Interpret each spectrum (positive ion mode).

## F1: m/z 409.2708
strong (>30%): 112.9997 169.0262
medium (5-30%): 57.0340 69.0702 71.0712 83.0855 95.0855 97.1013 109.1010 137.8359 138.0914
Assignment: Likely formula C20H41O6P ([M+H]+, ion C20H42O6P+). tR 7.3 min.
Possible structures for C20H41O6P [M+H]+ (probability): CCCCCCCCCCCCCCCC1OCC(COP(=O)(O)OC)O1 (in silico) 19%; other 81%
Peaks: 169.0262 = C4H10O5P+; 112.9997 = CH6O4P+; 109.1010 = C8H13+; 97.1013 = C7H13+; 95.0855 = C7H11+; 83.0855 = C6H11+; 69.0702 = C5H9+; 57.0340 = C3H5O+

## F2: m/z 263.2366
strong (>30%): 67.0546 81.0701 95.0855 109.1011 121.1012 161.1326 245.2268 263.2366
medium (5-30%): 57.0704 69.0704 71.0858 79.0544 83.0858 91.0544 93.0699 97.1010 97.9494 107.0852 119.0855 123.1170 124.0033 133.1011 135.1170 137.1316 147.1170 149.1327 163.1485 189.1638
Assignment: The ion is C18H31O+. tR 7.3 min.
Peaks: 263.2366 = C18H31O+ (precursor); 245.2268 = C18H29+; 189.1638 = C14H21+; 163.1485 = C12H19+; 161.1326 = C12H17+; 149.1327 = C11H17+; 147.1170 = C11H15+; 137.1316 = C10H17+; 135.1170 = C10H15+; 133.1011 = C10H13+; 123.1170 = C9H15+; 121.1012 = C9H13+; 119.0855 = C9H11+; 109.1011 = C8H13+; 107.0852 = C8H11+; 97.1010 = C7H13+; 95.0855 = C7H11+; 93.0699 = C7H9+; 91.0544 = C7H7+; 83.0858 = C6H11+; 81.0701 = C6H9+; 79.0544 = C6H7+; 71.0858 = C5H11+; 69.0704 = C5H9+; 67.0546 = C5H7+; 57.0704 = C4H9+

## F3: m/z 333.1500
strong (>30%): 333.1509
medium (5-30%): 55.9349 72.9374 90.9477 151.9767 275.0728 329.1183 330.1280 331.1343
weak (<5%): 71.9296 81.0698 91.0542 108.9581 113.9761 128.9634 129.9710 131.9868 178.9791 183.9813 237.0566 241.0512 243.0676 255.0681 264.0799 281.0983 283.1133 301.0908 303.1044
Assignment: Likely iron adduct ion: FeC16H27N3O+. tR 7.3 min.

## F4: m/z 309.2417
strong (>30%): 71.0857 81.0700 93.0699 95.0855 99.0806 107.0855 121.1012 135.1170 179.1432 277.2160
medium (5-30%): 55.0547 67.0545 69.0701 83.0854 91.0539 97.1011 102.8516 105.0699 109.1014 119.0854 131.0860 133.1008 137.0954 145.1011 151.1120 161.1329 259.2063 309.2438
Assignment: Tentatively the lipid FA 18:3;O methyl ester (C19H32O3, [M+H]+). tR 7.3 min.
Peaks: 309.2438 = C19H33O3+ (precursor); 277.2160 = C18H29O2+; 259.2063 = C18H27O+; 179.1432 = C12H19O+; 161.1329 = C12H17+; 151.1120 = C10H15O+; 145.1011 = C11H13+; 137.0954 = C9H13O+; 135.1170 = C10H15+; 133.1008 = C10H13+; 131.0860 = C10H11+; 121.1012 = C9H13+; 119.0854 = C9H11+; 109.1014 = C8H13+; 107.0855 = C8H11+; 105.0699 = C8H9+; 99.0806 = C6H11O+; 97.1011 = C7H13+; 95.0855 = C7H11+; 93.0699 = C7H9+; 91.0539 = C7H7+; 83.0854 = C6H11+; 81.0700 = C6H9+; 71.0857 = C5H11+; 69.0701 = C5H9+; 67.0545 = C5H7+; 55.0547 = C4H7+

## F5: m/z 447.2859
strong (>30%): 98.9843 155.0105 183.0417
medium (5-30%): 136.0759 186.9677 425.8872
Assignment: Ion formula probably C23H44O6P+. This ion alone may not settle the call. tR 7.4 min.
Peaks: 183.0417 = C5H12O5P+; 155.0105 = C3H8O5P+; 98.9843 = H4O4P+

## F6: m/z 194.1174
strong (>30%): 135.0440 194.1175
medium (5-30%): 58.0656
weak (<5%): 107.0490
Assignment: [M]+ of C11H16NO2; best candidate, uncertain: (4-carboxyphenyl)methyl-trimethylazanium, C[N+](C)(C)Cc1ccc(C(=O)O)cc1. tR 7.4 min.
Possible structures for C11H16NO2 [M]+ (probability): (4-carboxyphenyl)methyl-trimethylazanium, C[N+](C)(C)Cc1ccc(C(=O)O)cc1 58%; (3-carboxyphenyl)methyl-trimethylazanium, C[N+](C)(C)Cc1cccc(C(=O)O)c1 6%; other 36%
Peaks: 194.1175 = C11H16NO2+ (precursor); 135.0440 = C8H7O2+; 107.0490 = C7H7O+; 58.0656 = C3H8N+

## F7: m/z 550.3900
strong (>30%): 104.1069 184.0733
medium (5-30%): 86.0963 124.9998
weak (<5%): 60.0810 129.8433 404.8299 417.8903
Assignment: Small ions: 104.1069 C5H14NO+, 86.0963 C5H12N+. Possible markers: 104.1069 (choline). Tentative formulas, best first: C35H52NO4+ (73% of fragment height). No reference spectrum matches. tR 7.4 min.

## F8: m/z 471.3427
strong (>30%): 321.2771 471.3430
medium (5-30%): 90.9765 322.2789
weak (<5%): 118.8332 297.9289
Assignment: Ion formula probably C28H48NaO4+. A better scan would help confirm this. tR 7.4 min.

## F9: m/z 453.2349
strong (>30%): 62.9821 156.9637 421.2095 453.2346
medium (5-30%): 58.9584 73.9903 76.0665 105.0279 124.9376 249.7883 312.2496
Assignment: Ion formula probably C24H34N2NaO5+. This ion alone may not settle the call. tR 7.5 min.

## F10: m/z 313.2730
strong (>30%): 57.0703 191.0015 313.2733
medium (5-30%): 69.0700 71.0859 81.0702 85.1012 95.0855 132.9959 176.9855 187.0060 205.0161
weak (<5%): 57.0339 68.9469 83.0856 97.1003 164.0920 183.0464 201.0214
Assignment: Likely formula C19H36O3 ([M+H]+, ion C19H37O3+). tR 7.5 min.
Peaks: 313.2733 = C19H37O3+ (precursor); 97.1003 = C7H13+; 95.0855 = C7H11+; 85.1012 = C6H13+; 83.0856 = C6H11+; 81.0702 = C6H9+; 71.0859 = C5H11+; 69.0700 = C5H9+; 57.0703 = C4H9+; 57.0339 = C3H5O+

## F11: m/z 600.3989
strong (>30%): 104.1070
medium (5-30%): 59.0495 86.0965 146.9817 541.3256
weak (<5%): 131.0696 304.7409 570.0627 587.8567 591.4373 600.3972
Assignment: Likely formula C30H60NO7P ([M+Na]+, ion C30H60NNaO7P+). tR 7.5 min.
Peaks: 600.3972 = C30H60NNaO7P+ (precursor); 541.3256 = C27H51NaO7P+; 146.9817 = C2H5NaO4P+; 104.1070 = C5H14NO+; 86.0965 = C5H12N+; 59.0495 = C3H7O+

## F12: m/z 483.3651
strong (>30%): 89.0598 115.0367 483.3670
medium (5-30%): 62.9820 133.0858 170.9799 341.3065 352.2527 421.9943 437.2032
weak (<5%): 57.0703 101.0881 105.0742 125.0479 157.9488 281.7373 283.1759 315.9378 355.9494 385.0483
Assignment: Likely formula C26H52O6 ([M+Na]+, ion C26H52NaO6+). A better scan would help confirm this. tR 7.6 min.
Peaks: 483.3670 = C26H52NaO6+ (precursor); 341.3065 = C21H41O3+; 115.0367 = C3H8NaO3+; 57.0703 = C4H9+

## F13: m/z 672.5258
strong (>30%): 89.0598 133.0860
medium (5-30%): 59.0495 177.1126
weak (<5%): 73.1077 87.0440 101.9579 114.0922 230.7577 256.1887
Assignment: [M+NH4]+ of C34H70O11; a weak lead is CCCCCCCCCCCCCCOCCOCCOCCOCCOCCOCCOCCOCCOCCOCCO or something close to it. tR 7.6 min.
Possible structures for C34H70O11 [M+NH4]+ (probability): CCCCCCCCCCCCCCOCCOCCOCCOCCOCCOCCOCCOCCOCCOCCO 53%; other 47%
Peaks: 177.1126 = C8H17O4+; 133.0860 = C6H13O3+; 89.0598 = C4H9O2+; 87.0440 = C4H7O2+; 59.0495 = C3H7O+

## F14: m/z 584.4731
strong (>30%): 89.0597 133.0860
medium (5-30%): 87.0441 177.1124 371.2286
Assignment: [M+NH4]+ of C30H62O9; a weak lead is CCCCCCCCCCCCCCOCCOCCOCCOCCOCCOCCOCCOCCO or something close to it. Likely class: Organooxygen compounds. tR 7.6 min.
Possible structures for C30H62O9 [M+NH4]+ (probability): CCCCCCCCCCCCCCOCCOCCOCCOCCOCCOCCOCCOCCO 60%; other 40%
Peaks: 371.2286 = C16H35O9+; 177.1124 = C8H17O4+; 133.0860 = C6H13O3+; 89.0597 = C4H9O2+; 87.0441 = C4H7O2+

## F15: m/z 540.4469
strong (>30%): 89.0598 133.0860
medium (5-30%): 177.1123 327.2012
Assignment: [M+NH4]+ of C28H58O8; a weak lead is CCCCCCCCCCCCCCOCCOCCOCCOCCOCCOCCOCCO or something close to it. tR 7.6 min.
Possible structures for C28H58O8 [M+NH4]+ (probability): CCCCCCCCCCCCCCOCCOCCOCCOCCOCCOCCOCCO 60%; other 40%
Peaks: 327.2012 = C14H31O8+

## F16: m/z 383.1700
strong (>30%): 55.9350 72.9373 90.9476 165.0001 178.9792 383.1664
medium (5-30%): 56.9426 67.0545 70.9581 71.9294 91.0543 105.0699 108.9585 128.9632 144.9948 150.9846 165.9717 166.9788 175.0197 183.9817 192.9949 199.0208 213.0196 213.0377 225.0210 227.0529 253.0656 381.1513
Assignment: Likely iron adduct ion: FeC13H33N3O6+. tR 7.6 min.

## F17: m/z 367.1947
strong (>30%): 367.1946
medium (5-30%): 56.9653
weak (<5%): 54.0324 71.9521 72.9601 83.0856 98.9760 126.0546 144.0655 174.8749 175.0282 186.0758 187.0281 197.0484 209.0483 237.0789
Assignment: Small ions: 144.0655 C6H10NO3+, 83.0856 C6H11+. No confident formula. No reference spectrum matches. tR 7.6 min.

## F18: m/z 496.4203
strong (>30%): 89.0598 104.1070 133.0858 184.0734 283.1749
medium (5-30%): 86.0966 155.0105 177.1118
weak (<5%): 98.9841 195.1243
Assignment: Small ions: 133.0858 C6H13O3+, 104.1070 C5H14NO+, 89.0598 C4H9O2+, 86.0966 C5H12N+. Possible markers: 133.0858 (polyethylene glycol unit), 104.1070 (choline), 89.0598 (polyethylene glycol unit). No confident formula. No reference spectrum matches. tR 7.6 min.

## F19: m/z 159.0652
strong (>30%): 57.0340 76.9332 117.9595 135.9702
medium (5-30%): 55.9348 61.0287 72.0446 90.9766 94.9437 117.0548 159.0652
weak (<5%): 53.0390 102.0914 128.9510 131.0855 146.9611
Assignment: Likely formula C7H10O4 ([M+H]+, ion C7H11O4+). tR 7.6 min.

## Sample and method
Species: Mus musculus
MS platform: Q Exactive
Preparation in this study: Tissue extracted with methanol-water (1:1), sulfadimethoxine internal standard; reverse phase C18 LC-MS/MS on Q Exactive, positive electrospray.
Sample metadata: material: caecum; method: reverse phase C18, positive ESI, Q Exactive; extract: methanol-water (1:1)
Study: ABX 3D Mouse Plates 1-16
MassIVE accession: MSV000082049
